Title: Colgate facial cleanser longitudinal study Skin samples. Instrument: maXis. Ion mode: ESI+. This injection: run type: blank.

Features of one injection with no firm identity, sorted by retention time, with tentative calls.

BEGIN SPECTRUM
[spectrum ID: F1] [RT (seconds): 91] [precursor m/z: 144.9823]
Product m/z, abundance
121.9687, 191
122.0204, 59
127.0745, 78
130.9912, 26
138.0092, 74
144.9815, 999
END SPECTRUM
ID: Tentative composition C5H2N2NaS+. This scan alone may not settle the call.

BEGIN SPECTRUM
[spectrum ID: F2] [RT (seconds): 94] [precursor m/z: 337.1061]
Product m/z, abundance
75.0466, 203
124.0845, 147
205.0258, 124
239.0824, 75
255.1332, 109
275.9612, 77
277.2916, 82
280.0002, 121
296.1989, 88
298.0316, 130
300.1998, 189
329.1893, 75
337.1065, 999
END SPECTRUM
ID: Tentative composition C18H18NaO5+. Another ion of the same compound would help confirm this.

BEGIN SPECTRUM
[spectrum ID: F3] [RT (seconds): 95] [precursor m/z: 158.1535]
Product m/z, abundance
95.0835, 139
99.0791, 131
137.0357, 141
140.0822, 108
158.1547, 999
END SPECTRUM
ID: Ion formula C9H20NO+; adduct and structure open.

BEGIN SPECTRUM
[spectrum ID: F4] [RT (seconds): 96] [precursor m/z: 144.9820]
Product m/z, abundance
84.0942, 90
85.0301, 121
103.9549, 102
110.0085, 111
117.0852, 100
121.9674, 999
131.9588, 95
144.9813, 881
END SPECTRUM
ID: Probably not a sample metabolite as such: iron adduct ion, FeC3H7NO2+.

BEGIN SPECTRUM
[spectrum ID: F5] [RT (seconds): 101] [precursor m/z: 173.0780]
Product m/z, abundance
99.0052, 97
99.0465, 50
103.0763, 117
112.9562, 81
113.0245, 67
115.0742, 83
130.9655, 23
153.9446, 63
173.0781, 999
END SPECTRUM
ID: Likely formula C6H14O4 ([M+Na]+, ion C6H14NaO4+). This scan alone may not settle the call.
Peaks:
- 99.0052 C2H4NaO3+ loss of C4H10O
- 103.0763 C5H11O2+ loss of CH3NaO2
- 115.0742 C6H11O2+ loss of H3NaO2
- 173.0781 precursor
Possible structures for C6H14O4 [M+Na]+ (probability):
- 28% Triethylene glycol, OCCOCCOCCO
- 72% none of these

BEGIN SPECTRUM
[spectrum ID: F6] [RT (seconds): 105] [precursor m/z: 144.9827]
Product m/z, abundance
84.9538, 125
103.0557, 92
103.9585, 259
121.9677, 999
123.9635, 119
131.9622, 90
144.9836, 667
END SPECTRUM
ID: Probably not a sample metabolite as such: chromium adduct ion, CrC2H7NO3+.

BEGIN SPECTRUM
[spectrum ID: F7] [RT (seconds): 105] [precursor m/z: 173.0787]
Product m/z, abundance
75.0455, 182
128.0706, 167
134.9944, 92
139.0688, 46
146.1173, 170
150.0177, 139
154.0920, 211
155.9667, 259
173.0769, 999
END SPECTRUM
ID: Tentative composition C6H14NaO4+. This scan alone may not settle the call.

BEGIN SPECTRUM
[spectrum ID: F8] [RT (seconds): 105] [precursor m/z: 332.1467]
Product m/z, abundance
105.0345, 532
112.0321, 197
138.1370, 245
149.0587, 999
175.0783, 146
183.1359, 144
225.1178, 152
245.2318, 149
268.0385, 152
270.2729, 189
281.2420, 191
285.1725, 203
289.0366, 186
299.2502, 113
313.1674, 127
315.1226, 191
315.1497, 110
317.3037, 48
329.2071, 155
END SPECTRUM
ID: Ion formula C18H22NO5+; adduct and structure open. This scan alone may not settle the call. Much of the strong signal is not assigned to this ion.

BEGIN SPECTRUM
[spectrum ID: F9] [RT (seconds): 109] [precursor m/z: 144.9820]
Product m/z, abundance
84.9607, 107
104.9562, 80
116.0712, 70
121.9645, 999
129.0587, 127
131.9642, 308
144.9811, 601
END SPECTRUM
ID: Reads as inorganic or metal-containing ion.

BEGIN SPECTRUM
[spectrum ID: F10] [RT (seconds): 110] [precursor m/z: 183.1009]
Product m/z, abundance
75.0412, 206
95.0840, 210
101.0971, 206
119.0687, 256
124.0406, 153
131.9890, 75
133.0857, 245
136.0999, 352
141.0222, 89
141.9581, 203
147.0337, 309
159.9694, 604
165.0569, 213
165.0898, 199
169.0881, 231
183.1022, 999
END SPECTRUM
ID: Ion formula C10H15O3+; adduct and structure open. This scan alone may not settle the call.

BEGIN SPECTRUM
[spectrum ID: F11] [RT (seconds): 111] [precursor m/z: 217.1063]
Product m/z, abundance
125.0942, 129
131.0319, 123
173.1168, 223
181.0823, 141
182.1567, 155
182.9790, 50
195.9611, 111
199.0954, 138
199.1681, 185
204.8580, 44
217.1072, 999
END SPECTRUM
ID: Tentative composition C10H17O5+. Another ion of the same compound would help confirm this.

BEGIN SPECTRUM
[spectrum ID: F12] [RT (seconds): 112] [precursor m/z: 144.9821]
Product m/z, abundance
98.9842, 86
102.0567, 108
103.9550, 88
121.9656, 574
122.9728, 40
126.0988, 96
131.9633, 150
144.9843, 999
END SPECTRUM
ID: Tentative composition C5H2N2NaS+. This scan alone may not settle the call.

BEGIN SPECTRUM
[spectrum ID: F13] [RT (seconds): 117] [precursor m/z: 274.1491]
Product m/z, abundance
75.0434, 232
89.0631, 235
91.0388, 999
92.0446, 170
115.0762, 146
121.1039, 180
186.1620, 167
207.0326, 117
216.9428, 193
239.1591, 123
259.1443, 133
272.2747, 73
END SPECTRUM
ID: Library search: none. Formula: undetermined. Fragments with one fitting formula: 115.0762 C6H11O2+, 91.0388 C3H7O3+.

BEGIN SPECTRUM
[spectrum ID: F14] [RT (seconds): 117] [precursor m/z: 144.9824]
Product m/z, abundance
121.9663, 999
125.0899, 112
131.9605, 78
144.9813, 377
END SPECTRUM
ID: Tentative composition C5H2N2NaS+. This scan alone may not settle the call. Much of the strong signal is not assigned to this ion.

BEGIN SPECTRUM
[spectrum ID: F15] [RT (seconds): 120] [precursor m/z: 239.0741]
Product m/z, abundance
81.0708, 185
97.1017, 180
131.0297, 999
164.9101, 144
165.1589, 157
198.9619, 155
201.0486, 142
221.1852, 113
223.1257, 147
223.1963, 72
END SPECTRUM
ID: Tentative composition C10H9F2N4O+. This scan alone may not settle the call.
Peaks:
- 81.0708 C6H9+

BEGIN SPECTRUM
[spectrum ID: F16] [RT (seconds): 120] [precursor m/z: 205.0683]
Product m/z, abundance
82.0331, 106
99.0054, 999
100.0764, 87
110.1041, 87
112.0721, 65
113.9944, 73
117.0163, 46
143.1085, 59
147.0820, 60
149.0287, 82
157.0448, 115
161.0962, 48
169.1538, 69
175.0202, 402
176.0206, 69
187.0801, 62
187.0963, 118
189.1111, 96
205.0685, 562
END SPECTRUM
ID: Likely formula C6H14O6 ([M+Na]+, ion C6H14NaO6+). Another ion of the same compound would help confirm this.
Peaks:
- 99.0054 C2H4NaO3+
- 117.0163 C2H6NaO4+ loss of C4H8O2
- 175.0202 C4H8NaO6+ loss of C2H6
- 205.0685 precursor

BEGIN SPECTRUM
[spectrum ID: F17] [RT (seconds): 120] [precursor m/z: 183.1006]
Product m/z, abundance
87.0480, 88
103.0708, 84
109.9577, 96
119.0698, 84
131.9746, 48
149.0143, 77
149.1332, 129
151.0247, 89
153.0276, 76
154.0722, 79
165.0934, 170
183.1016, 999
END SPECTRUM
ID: Ion formula C10H15O3+; adduct and structure open. This scan alone may not settle the call.

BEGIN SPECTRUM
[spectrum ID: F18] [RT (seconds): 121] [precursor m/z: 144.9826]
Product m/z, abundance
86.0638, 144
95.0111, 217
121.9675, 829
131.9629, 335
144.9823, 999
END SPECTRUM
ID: Tentative composition C5H2N2NaS+. Much of the strong signal is not assigned to this ion.

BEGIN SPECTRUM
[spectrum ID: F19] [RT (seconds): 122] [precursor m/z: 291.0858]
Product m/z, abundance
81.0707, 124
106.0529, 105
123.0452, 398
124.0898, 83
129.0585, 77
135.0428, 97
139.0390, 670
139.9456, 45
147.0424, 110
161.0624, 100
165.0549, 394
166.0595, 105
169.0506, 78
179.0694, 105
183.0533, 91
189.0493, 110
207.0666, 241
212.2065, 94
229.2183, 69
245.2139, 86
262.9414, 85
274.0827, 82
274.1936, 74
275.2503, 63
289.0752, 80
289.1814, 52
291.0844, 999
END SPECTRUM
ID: Tentatively epicatechin, Oc1cc(O)c2c(c1)OC(c1ccc(O)c(O)c1)C(O)C2 or a related isomer (C15H14O6, [M+H]+).
